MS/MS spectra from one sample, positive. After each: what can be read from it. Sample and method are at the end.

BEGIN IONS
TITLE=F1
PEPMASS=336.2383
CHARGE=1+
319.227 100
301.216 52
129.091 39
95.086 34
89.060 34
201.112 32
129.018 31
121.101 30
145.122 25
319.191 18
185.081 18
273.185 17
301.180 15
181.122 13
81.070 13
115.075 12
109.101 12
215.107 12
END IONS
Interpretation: Composition C16H34NO6+; not identified further. A better scan would help confirm this. tR 590 s.

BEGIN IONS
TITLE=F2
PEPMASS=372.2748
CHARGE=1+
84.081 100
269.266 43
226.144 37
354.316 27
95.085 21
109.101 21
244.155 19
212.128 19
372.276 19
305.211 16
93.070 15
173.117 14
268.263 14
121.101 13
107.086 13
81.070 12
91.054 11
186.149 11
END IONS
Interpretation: Best ion formula, uncertain: C20H38NO5+. tR 591 s.
Fragment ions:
- 81.070 C6H9+
- 84.081 C5H10N+
- 91.054 C7H7+
- 93.070 C7H9+
- 95.085 C7H11+
- 107.086 C8H11+
- 109.101 C8H13+
- 121.101 C9H13+
- 173.117 C9H17O3+
- 186.149 C10H20NO2+
- 212.128 C11H18NO3+
- 226.144 C12H20NO3+
- 244.155 C12H22NO4+
- 268.263 C17H34NO+
- 305.211 C19H29O3+
- 372.276 precursor

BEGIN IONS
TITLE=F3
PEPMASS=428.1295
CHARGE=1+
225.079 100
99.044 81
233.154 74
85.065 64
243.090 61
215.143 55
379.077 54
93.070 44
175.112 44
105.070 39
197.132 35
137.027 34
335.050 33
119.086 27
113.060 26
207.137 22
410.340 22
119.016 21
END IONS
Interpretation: By mass alone: 119.086 C9H11+, 113.060 C6H9O2+, 105.070 C8H9+, 99.044 C5H7O2+, 93.070 C7H9+, 85.065 C5H9O+. Formula: undetermined. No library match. tR 592 s.

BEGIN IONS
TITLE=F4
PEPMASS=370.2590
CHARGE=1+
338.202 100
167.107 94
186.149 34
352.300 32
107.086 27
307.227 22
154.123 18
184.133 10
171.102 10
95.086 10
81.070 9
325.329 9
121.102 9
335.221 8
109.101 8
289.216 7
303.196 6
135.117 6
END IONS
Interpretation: Composition C20H36NO5+; not identified further. tR 592 s.
Fragment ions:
- 81.070 C6H9+
- 95.086 C7H11+
- 107.086 C8H11+
- 109.101 C8H13+
- 121.102 C9H13+
- 135.117 C10H15+
- 154.123 C9H16NO+
- 167.107 C10H15O2+
- 171.102 C9H15O3+
- 184.133 C10H18NO2+
- 186.149 C10H20NO2+
- 289.216 C19H29O2+
- 303.196 C19H27O3+
- 307.227 C19H31O3+
- 335.221 C20H31O4+

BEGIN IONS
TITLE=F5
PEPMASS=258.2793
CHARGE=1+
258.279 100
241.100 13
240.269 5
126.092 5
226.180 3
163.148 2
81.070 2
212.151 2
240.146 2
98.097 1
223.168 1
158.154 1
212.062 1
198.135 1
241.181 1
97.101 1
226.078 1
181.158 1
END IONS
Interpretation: Best ion formula, uncertain: C16H36NO+. tR 592 s.

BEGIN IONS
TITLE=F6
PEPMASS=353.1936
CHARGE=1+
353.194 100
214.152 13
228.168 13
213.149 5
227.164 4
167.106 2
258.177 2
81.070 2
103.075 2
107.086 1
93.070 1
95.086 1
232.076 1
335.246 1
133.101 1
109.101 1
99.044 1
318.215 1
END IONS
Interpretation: Composition C17H30NaO6+; not identified further. Another ion of the same compound would help confirm this. tR 592 s.

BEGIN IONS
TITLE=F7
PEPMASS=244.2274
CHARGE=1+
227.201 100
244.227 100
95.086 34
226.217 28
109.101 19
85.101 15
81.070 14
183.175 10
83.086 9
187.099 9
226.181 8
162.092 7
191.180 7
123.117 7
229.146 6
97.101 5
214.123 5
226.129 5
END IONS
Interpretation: [M+H]+ of C14H29NO2; probably N-lauroylethanolamine, CCCCCCCCCCCC(=O)NCCO or a near isomer. tR 594 s.
Fragment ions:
- 81.070 C6H9+
- 83.086 C6H11+
- 85.101 C6H13+
- 95.086 C7H11+
- 97.101 C7H13+
- 109.101 C8H13+
- 123.117 C9H15+
- 183.175 C12H23O+
- 191.180 C14H23+
- 226.217 C14H28NO+
- 227.201 C14H27O2+
- 244.227 precursor

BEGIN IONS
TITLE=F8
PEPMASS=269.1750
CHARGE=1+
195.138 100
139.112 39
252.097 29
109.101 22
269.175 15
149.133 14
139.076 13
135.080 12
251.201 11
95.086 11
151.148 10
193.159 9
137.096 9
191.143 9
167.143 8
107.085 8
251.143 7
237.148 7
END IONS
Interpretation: Likely formula C15H24O4 ([M+H]+, ion C15H25O4+). tR 594 s.
Fragment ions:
- 95.086 C7H11+
- 107.085 C8H11+
- 109.101 C8H13+
- 135.080 C9H11O+
- 137.096 C9H13O+
- 139.076 C8H11O2+
- 139.112 C9H15O+
- 149.133 C11H17+
- 151.148 C11H19+
- 167.143 C11H19O+
- 191.143 C13H19O+
- 193.159 C13H21O+
- 195.138 C12H19O2+
- 237.148 C14H21O3+
- 269.175 precursor

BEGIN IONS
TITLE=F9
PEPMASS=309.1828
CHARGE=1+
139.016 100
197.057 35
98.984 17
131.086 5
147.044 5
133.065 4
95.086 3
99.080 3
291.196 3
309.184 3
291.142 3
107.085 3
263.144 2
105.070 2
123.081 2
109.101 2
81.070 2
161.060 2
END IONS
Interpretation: Best ion formula, uncertain: C14H30O5P+. tR 595 s.
Fragment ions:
- 98.984 H4O4P+
- 131.086 C10H11+
- 139.016 C3H8O4P+
- 197.057 C6H14O5P+
- 309.184 precursor

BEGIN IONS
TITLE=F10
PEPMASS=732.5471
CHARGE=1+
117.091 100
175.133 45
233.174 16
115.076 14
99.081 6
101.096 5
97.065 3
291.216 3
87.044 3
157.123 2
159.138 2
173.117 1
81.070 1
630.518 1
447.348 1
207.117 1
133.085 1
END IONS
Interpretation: Likely PPG (12), CC(O)COC(C)COC(C)COC(C)COC(C)COC(C)COC(C)COC(C)COC(C)COC(C)COC(C)COC(C)CO (C36H74O13, [M+NH4]+). tR 595 s.
Candidates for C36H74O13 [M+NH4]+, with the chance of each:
- PPG (12), CC(O)COC(C)COC(C)COC(C)COC(C)COC(C)COC(C)COC(C)COC(C)COC(C)COC(C)COC(C)CO, p=0.89
- other, p=0.11
Fragment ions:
- 99.081 C6H11O+
- 101.096 C6H13O+
- 115.076 C6H11O2+
- 117.091 C6H13O2+
- 175.133 C9H19O3+
- 233.174 C12H25O4+

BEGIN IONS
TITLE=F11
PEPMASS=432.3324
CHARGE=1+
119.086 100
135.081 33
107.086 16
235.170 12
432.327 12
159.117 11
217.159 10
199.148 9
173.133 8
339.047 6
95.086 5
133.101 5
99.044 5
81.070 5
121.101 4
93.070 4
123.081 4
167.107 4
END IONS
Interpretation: Formula candidates: C23H46NO6+ (score 0.83, explains 96%). Assuming C23H46NO6+: assigned ions: 235.170 C15H23O2+, 217.159 C15H21O+, 199.148 C15H19+, 173.133 C13H17+, 159.117 C12H15+, 135.081 C9H11O+, 133.101 C10H13+, 121.101 C9H13+, 119.086 C9H11+, 107.086 C8H11+, 99.044 C5H7O2+, 95.086 C7H11+, 81.070 C6H9+. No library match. tR 596 s.

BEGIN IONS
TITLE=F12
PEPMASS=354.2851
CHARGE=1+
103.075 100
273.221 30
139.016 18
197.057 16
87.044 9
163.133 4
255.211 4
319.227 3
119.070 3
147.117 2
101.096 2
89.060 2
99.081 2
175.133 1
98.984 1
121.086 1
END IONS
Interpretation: Likely formula C17H36O6 ([M+NH4]+, ion C17H40NO6+). tR 596 s.
Candidates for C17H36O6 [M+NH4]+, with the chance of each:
- CCCCOCCOCCOCOCCOCCOCCCC, p=0.48
- CC(C)COCCOCCOCOCCOCCOCC(C)C, p=0.12
- other, p=0.40
Fragment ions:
- 87.044 C4H7O2+
- 103.075 C5H11O2+

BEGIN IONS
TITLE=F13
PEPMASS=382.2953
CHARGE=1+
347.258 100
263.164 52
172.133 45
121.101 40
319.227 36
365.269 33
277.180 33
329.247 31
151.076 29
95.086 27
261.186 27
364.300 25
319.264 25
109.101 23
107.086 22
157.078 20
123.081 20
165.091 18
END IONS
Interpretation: Mass differences fit NH3 to 365.269, H2O + NH3 to 347.258. Formula candidates: C22H40NO4+ (score 0.84, explains 71%). Assuming C22H40NO4+: fragments: 365.269 C22H37O4+, 347.258 C22H35O3+, 329.247 C22H33O2+, 319.264 C21H35O2+, 319.227 C20H31O3+, 172.133 C9H18NO2+, 165.091 C10H13O2+, 151.076 C9H11O2+, 123.081 C8H11O+, 121.101 C9H13+, 109.101 C8H13+, 107.086 C8H11+, 95.086 C7H11+. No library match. tR 597 s.

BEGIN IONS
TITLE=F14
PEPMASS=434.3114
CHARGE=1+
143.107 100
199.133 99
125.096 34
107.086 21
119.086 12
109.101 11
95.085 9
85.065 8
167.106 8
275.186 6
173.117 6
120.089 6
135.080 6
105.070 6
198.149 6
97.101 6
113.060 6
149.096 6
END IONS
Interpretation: Likely formula C22H40O7 ([M+NH4]+, ion C22H44NO7+). tR 597 s.
Fragment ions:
- 85.065 C5H9O+
- 95.085 C7H11+
- 97.101 C7H13+
- 105.070 C8H9+
- 107.086 C8H11+
- 109.101 C8H13+
- 113.060 C6H9O2+
- 119.086 C9H11+
- 125.096 C8H13O+
- 135.080 C9H11O+
- 143.107 C8H15O2+
- 149.096 C10H13O+
- 167.106 C10H15O2+
- 173.117 C9H17O3+
- 198.149 C11H20NO2+
- 199.133 C11H19O3+
- 275.186 C14H27O5+

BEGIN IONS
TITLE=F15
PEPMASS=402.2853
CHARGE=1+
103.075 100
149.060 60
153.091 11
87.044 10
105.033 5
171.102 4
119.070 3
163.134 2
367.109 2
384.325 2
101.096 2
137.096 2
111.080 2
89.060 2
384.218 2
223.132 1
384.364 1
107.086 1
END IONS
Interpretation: Best ion formula, uncertain: C21H40NO6+. tR 598 s.
Fragment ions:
- 87.044 C4H7O2+
- 103.075 C5H11O2+
- 105.033 C7H5O+
- 149.060 C9H9O2+
- 153.091 C9H13O2+
- 171.102 C9H15O3+

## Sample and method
Source given for the study: environmental samples
Mass spectrometer: Q Exactive
Setting: coral reef
Material: reef water dissolved organic matter
Data set: Moorea2021 Diel PearlJam Recharge
